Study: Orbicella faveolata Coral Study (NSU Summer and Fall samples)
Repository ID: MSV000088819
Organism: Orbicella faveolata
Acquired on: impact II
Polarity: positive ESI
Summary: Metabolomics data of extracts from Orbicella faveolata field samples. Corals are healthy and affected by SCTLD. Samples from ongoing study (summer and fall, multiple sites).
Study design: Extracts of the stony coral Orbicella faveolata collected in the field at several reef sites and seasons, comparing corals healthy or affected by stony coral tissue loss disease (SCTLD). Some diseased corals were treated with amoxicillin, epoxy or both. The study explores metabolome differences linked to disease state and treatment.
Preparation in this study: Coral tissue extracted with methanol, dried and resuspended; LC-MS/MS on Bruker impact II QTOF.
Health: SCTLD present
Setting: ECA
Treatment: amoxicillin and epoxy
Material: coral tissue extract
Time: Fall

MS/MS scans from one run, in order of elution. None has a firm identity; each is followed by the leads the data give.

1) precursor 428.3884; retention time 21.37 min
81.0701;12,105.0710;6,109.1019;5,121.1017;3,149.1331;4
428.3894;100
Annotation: Ion formula C29H50NO+; adduct and structure open. A better scan would help confirm this.
Peak formulas, by exact mass: 81.0701 = C6H9+; 109.1019 = C8H13+; 121.1017 = C9H13+; 149.1331 = C11H17+; 428.3894 = C29H50NO+ (precursor)

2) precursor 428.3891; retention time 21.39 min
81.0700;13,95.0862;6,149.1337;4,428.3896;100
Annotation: Ion formula probably C29H50NO+.
Peak formulas, by exact mass: 81.0700 = C6H9+; 95.0862 = C7H11+; 428.3896 = C29H50NO+ (precursor)

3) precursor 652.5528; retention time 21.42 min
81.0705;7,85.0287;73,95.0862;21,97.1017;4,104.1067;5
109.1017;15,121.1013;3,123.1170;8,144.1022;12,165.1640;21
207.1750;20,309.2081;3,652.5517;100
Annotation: Likely formula C39H74NO6 ([M]+, ion C39H74NO6+). A better scan would help confirm this.
Peak formulas, by exact mass: 81.0705 = C6H9+; 85.0287 = C4H5O2+; 95.0862 = C7H11+; 97.1017 = C7H13+; 104.1067 = C5H14NO+; 109.1017 = C8H13+; 121.1013 = C9H13+; 123.1170 = C9H15+; 144.1022 = C7H14NO2+; 165.1640 = C12H21+; 207.1750 = C14H23O+; 652.5517 = C39H74NO6+ (precursor)

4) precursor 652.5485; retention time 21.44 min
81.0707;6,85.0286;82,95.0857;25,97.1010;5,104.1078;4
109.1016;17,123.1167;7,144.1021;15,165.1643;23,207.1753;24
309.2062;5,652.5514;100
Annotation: Likely formula C39H74NO6 ([M]+, ion C39H74NO6+). A better scan would help confirm this.
Peak formulas, by exact mass: 81.0707 = C6H9+; 85.0286 = C4H5O2+; 95.0857 = C7H11+; 97.1010 = C7H13+; 104.1078 = C5H14NO+; 109.1016 = C8H13+; 123.1167 = C9H15+; 144.1021 = C7H14NO2+; 165.1643 = C12H21+; 207.1753 = C14H23O+; 309.2062 = C18H29O4+; 652.5514 = C39H74NO6+ (precursor)

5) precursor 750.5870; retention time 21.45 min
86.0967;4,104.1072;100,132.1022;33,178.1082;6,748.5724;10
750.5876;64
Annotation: Likely formula C44H79NO8 ([M+H]+, ion C44H80NO8+). Class: Glycerolipids.
Peak formulas, by exact mass: 86.0967 = C5H12N+; 104.1072 = C5H14NO+; 132.1022 = C6H14NO2+; 178.1082 = C7H16NO4+; 750.5876 = C44H80NO8+ (precursor)

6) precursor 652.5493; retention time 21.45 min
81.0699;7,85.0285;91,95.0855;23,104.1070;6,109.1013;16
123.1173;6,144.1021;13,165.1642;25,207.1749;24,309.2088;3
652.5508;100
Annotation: Likely formula C39H74NO6 ([M]+, ion C39H74NO6+). A better scan would help confirm this.
Peak formulas, by exact mass: 81.0699 = C6H9+; 85.0285 = C4H5O2+; 95.0855 = C7H11+; 104.1070 = C5H14NO+; 109.1013 = C8H13+; 123.1173 = C9H15+; 144.1021 = C7H14NO2+; 165.1642 = C12H21+; 207.1749 = C14H23O+; 652.5508 = C39H74NO6+ (precursor)

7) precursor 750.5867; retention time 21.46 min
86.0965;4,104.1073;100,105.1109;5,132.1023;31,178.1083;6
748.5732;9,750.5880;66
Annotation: Likely formula C44H79NO8 ([M+H]+, ion C44H80NO8+). Class: Glycerolipids.
Peak formulas, by exact mass: 104.1073 = C5H14NO+; 132.1023 = C6H14NO2+; 178.1083 = C7H16NO4+; 750.5880 = C44H80NO8+ (precursor)

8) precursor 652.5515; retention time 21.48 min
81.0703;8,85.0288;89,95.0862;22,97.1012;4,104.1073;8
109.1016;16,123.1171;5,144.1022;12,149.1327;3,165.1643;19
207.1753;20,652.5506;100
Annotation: Likely formula C39H74NO6 ([M]+, ion C39H74NO6+). A better scan would help confirm this.
Peak formulas, by exact mass: 81.0703 = C6H9+; 85.0288 = C4H5O2+; 95.0862 = C7H11+; 97.1012 = C7H13+; 104.1073 = C5H14NO+; 109.1016 = C8H13+; 123.1171 = C9H15+; 144.1022 = C7H14NO2+; 165.1643 = C12H21+; 207.1753 = C14H23O+; 652.5506 = C39H74NO6+ (precursor)

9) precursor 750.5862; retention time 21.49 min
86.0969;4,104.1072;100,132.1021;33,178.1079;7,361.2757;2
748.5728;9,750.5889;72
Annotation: Likely formula C44H79NO8 ([M+H]+, ion C44H80NO8+). Class: Glycerolipids.
Peak formulas, by exact mass: 86.0969 = C5H12N+; 104.1072 = C5H14NO+; 132.1021 = C6H14NO2+; 178.1079 = C7H16NO4+; 750.5889 = C44H80NO8+ (precursor)

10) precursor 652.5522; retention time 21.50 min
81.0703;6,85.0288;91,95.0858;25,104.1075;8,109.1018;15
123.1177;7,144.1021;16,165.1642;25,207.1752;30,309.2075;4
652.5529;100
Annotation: Ion formula probably C39H74NO6+. A better scan would help confirm this.
Peak formulas, by exact mass: 81.0703 = C6H9+; 85.0288 = C4H5O2+; 95.0858 = C7H11+; 104.1075 = C5H14NO+; 109.1018 = C8H13+; 123.1177 = C9H15+; 144.1021 = C7H14NO2+; 165.1642 = C12H21+; 207.1752 = C14H23O+; 309.2075 = C18H29O4+; 652.5529 = C39H74NO6+ (precursor)

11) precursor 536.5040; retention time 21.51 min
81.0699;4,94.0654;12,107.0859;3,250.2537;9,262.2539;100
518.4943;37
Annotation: Likely formula C34H65NO3 ([M+H]+, ion C34H66NO3+).
Peak formulas, by exact mass: 81.0699 = C6H9+; 94.0654 = C6H8N+; 250.2537 = C17H32N+; 262.2539 = C18H32N+; 518.4943 = C34H64NO2+ (H2O lost)

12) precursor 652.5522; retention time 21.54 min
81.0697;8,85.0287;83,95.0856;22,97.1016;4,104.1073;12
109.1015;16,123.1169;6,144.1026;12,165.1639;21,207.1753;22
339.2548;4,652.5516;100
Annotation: Ion formula probably C39H74NO6+. A better scan would help confirm this.
Peak formulas, by exact mass: 81.0697 = C6H9+; 85.0287 = C4H5O2+; 95.0856 = C7H11+; 97.1016 = C7H13+; 104.1073 = C5H14NO+; 109.1015 = C8H13+; 123.1169 = C9H15+; 144.1026 = C7H14NO2+; 165.1639 = C12H21+; 207.1753 = C14H23O+; 652.5516 = C39H74NO6+ (precursor)

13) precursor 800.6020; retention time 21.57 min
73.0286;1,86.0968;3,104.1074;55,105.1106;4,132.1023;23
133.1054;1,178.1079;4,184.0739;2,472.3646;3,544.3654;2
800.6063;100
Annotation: Ion formula probably C48H82NO8+.
Peak formulas, by exact mass: 86.0968 = C5H12N+; 104.1074 = C5H14NO+; 132.1023 = C6H14NO2+; 178.1079 = C7H16NO4+; 472.3646 = C26H50NO6+; 800.6063 = C48H82NO8+ (precursor)

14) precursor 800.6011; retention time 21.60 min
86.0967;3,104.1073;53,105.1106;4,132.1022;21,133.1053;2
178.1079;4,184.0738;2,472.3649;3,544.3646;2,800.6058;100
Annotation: Ion formula probably C48H82NO8+.
Peak formulas, by exact mass: 86.0967 = C5H12N+; 104.1073 = C5H14NO+; 132.1022 = C6H14NO2+; 178.1079 = C7H16NO4+; 472.3649 = C26H50NO6+; 800.6058 = C48H82NO8+ (precursor)

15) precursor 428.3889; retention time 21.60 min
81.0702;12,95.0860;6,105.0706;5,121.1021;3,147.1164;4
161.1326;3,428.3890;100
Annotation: Ion formula C29H50NO+; adduct and structure open. A better scan would help confirm this.
Peak formulas, by exact mass: 81.0702 = C6H9+; 95.0860 = C7H11+; 105.0706 = C8H9+; 121.1021 = C9H13+; 147.1164 = C11H15+; 161.1326 = C12H17+; 428.3890 = C29H50NO+ (precursor)
